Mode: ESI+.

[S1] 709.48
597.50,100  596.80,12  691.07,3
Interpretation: Ion formula probably C40H70O8P+. A better scan would help confirm this. It comes off at 2325 s. CE 35.

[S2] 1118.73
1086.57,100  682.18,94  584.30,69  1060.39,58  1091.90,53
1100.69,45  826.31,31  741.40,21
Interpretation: Ion formula probably C60H96N9O11+. This ion alone may not settle the call. It comes off at 2326 s. CE 35.

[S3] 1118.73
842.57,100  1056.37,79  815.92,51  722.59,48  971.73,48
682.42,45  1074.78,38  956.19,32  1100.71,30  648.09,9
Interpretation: Tentatively Aureobasidin A, CCC(C)C1NC(=O)C2CCCN2C(=O)C(Cc2ccccc2)N(C)C(=O)C(Cc2ccccc2)NC(=O)C(C(C)C)N(C)C(=O)C(C(C)CC)OC(=O)C(C(C)(C)O)N(C)C(=O)C(CC(C)C)NC(=O)C(C(C)C)N(C)C1=O or a related isomer (C60H92N8O11, [M+NH4]+). This ion alone may not settle the call. Estimated probability 0.50. It comes off at 2327 s. CE 35.

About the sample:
Species named by the depositors: Brassica oleracea var. capitata
Instrument: LTQ-FT (Thermo Fisher Scientific)
Sample: tissue: leaf; organism: Brassica oleracea var. capitata; cultivar: Satsukiou
Dataset: Comparison of leaf metabolites among cabbage varieties
Repository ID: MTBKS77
